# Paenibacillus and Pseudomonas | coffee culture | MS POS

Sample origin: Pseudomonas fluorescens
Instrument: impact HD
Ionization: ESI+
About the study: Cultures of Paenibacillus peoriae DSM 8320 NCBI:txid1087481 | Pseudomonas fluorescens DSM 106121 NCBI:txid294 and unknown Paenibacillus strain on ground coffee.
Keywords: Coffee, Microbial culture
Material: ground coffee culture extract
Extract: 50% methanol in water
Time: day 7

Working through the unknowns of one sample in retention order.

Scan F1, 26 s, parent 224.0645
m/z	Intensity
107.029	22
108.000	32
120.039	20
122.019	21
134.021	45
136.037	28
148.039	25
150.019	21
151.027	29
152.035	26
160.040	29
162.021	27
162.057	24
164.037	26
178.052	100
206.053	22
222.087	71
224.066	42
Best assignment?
Mass differences fit H2O to 206.053.

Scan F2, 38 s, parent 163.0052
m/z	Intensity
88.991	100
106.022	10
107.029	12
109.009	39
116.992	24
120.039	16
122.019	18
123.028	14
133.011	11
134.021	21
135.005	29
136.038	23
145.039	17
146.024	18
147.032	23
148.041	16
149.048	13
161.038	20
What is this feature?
Reads as metal adduct ion.

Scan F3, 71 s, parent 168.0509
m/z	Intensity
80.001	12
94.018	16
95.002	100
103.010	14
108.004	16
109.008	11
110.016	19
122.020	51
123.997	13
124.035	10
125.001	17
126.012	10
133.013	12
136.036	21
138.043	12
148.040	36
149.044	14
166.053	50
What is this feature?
Mass differences fit H2O + NH3 to 133.013.

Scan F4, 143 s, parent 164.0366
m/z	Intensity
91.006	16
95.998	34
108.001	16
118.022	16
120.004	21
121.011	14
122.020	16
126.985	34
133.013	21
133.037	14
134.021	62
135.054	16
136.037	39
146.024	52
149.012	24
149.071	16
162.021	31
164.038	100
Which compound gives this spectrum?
Mass differences fit H2O to 146.024.

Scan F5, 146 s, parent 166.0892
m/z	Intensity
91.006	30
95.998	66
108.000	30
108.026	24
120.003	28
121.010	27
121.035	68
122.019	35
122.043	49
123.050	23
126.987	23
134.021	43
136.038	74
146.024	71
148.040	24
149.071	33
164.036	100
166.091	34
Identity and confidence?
No confident match or formula.

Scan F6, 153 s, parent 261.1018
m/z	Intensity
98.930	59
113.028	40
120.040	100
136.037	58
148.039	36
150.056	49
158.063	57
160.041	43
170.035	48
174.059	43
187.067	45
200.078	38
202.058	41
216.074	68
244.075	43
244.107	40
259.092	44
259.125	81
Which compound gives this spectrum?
Mass differences fit NH3 to 244.075.

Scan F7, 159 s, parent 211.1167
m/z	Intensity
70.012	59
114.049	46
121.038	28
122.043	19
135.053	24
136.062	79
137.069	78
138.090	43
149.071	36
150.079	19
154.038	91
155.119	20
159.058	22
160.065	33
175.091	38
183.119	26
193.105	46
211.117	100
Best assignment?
Mass differences fit H2O to 193.105.

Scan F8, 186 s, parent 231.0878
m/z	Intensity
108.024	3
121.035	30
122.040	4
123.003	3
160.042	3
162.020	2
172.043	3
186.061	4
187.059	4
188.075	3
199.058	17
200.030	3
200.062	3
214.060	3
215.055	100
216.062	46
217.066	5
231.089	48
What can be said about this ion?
Ranked ion formulas (unconfirmed): C10H15O6+ (37% of fragment height).
